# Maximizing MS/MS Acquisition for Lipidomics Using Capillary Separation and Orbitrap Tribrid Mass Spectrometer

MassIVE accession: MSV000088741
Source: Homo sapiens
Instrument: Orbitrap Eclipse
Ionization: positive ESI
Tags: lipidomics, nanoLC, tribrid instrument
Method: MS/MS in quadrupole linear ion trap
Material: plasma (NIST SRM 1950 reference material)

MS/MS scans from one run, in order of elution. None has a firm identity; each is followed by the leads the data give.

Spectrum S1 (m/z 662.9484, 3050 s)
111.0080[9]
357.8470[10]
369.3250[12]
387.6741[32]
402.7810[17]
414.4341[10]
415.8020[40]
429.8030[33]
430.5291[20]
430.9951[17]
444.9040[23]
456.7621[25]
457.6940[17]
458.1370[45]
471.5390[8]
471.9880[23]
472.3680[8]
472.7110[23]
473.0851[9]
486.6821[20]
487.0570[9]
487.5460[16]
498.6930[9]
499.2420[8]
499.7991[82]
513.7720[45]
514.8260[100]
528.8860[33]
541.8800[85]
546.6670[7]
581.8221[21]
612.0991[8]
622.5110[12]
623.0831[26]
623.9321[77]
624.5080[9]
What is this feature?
Likely inorganic or metal-containing ion. Estimated probability 0.65.

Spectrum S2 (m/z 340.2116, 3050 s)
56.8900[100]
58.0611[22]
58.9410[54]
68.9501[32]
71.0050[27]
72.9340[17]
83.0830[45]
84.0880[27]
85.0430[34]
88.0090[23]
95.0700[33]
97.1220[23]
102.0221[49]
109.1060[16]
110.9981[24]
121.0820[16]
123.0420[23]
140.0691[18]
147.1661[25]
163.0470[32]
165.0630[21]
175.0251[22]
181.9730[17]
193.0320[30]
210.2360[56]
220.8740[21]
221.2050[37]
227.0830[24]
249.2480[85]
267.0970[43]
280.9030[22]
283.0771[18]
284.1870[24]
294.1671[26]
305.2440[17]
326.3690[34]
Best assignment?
Tentative composition C18H30NO5+.

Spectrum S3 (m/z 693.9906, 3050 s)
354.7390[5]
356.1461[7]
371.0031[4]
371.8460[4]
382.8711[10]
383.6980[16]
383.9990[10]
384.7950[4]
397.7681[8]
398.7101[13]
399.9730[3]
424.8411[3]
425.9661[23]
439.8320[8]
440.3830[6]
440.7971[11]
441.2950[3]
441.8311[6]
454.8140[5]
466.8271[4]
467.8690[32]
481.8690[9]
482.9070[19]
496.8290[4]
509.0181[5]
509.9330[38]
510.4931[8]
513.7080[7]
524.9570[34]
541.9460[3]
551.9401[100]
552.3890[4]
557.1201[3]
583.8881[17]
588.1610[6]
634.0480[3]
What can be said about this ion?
Likely inorganic or metal-containing ion. Estimated probability 0.65.

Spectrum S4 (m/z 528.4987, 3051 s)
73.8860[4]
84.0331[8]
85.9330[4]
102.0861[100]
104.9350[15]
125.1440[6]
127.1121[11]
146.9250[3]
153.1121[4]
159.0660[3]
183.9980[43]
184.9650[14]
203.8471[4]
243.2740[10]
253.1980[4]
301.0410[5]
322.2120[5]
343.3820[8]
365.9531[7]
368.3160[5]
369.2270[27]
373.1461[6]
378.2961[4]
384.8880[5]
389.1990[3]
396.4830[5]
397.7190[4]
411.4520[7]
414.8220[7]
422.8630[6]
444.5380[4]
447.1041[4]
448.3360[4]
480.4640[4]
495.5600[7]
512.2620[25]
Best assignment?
Tentative composition C32H66NO4+. Some main peaks are unassigned, so the spectrum may be mixed.

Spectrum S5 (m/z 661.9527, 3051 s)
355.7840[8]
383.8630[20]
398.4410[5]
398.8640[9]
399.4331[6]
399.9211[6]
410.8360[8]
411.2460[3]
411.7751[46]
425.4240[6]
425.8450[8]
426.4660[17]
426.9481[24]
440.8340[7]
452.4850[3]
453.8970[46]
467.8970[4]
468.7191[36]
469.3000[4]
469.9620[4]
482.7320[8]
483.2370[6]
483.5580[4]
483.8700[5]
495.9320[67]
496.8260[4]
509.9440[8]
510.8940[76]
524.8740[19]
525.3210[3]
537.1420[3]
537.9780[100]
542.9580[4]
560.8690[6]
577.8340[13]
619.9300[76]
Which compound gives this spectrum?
Likely inorganic or metal-containing ion. Estimated probability 0.65.

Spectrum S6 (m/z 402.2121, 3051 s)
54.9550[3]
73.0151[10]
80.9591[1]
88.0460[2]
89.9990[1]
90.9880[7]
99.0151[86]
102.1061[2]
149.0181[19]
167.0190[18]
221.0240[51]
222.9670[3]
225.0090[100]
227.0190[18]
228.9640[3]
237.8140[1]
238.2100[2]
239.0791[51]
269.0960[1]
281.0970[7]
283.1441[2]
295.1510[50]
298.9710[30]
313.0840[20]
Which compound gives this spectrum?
Likely siloxane background ion. This scan alone may not settle the call. Estimated probability 0.93.

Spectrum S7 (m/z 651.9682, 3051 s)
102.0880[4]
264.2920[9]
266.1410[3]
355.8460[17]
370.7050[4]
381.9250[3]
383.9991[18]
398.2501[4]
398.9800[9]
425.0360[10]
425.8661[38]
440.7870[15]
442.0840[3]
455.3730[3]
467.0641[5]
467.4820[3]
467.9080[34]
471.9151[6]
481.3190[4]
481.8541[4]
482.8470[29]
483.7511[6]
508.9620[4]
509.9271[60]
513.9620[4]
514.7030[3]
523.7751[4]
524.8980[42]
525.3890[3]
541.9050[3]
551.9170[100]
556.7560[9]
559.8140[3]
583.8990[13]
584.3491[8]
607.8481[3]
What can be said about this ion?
Likely inorganic or metal-containing ion. Estimated probability 0.65.

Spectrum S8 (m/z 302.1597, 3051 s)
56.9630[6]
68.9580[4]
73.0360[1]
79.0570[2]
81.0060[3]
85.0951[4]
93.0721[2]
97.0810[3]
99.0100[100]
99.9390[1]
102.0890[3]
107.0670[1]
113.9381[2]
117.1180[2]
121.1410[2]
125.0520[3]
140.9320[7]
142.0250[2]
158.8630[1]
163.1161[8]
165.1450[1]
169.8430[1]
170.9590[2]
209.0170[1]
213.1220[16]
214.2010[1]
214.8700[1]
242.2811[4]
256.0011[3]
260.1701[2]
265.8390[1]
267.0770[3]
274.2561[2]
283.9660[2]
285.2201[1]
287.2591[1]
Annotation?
Ion formula C14H24NO6+; adduct and structure open. This scan alone may not settle the call. Some main peaks are unassigned, so the spectrum may be mixed.

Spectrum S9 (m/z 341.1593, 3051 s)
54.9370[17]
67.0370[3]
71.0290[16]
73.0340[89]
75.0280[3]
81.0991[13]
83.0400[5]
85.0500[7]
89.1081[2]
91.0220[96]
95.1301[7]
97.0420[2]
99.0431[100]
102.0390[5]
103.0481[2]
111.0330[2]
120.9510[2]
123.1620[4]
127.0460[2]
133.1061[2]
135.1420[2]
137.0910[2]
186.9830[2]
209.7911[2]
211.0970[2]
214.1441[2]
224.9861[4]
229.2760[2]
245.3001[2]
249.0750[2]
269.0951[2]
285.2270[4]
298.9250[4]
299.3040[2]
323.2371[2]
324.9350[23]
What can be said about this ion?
Tentative composition C17H25O7+. Another ion of the same compound would help confirm this. Some main peaks are unassigned, so the spectrum may be mixed.

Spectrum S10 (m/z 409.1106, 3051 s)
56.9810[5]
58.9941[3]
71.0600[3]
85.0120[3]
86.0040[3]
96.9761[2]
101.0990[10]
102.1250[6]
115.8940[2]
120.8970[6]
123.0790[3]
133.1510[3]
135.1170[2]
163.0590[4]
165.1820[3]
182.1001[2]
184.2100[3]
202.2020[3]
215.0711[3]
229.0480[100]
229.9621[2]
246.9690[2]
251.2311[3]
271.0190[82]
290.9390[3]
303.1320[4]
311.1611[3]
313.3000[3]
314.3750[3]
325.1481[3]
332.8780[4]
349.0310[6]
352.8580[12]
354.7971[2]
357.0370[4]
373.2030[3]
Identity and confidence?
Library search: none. Formula: undetermined.

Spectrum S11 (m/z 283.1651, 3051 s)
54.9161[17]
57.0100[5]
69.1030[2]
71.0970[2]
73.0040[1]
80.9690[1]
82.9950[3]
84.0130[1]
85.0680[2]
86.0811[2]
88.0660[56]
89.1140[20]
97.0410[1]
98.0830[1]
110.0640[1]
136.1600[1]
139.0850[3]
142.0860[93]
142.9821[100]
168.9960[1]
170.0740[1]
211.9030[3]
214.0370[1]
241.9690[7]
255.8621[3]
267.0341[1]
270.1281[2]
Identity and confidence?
Tentative composition C14H23N2O4+. This scan alone may not settle the call. Some main peaks are unassigned, so the spectrum may be mixed.

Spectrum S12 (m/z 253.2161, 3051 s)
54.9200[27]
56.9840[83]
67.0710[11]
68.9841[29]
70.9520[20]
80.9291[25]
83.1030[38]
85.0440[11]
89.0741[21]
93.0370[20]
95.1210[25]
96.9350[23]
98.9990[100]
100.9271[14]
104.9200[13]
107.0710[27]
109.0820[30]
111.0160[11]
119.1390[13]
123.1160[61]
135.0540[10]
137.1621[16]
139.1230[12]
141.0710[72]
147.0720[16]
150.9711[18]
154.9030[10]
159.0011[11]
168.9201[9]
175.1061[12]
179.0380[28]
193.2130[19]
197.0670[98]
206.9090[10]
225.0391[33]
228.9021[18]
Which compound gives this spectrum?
Tentative composition C16H29O2+. Some main peaks are unassigned, so the spectrum may be mixed.

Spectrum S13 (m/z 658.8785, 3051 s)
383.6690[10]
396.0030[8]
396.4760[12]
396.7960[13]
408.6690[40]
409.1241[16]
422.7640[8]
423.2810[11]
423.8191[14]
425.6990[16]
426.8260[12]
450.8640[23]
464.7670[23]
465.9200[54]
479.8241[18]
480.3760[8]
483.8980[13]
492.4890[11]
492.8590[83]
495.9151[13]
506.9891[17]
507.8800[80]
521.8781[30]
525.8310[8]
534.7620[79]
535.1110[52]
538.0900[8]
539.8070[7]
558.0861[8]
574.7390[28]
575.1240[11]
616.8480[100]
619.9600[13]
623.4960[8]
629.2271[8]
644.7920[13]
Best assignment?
Likely inorganic or metal-containing ion. Estimated probability 0.65.

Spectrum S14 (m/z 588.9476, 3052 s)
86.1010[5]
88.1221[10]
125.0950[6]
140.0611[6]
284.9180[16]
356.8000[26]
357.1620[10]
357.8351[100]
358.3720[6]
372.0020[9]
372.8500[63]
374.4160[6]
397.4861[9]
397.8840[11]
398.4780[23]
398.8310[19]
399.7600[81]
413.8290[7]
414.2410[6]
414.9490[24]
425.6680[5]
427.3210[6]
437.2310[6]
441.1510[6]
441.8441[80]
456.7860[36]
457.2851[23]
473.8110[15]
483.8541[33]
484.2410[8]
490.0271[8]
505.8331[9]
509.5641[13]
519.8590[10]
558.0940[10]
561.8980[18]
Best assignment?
Likely inorganic or metal-containing ion. Estimated probability 0.65.

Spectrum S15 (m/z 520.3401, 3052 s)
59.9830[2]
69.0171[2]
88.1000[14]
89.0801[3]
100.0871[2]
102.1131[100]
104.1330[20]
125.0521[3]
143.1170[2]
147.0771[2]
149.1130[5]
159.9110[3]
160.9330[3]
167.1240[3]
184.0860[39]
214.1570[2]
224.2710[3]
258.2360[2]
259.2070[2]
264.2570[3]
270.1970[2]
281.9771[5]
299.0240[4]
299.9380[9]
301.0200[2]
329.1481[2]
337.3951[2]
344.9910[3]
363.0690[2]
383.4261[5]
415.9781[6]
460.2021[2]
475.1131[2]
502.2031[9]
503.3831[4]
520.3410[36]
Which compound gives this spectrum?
Tentative composition C26H51NO7P+. This scan alone may not settle the call. Some main peaks are unassigned, so the spectrum may be mixed.
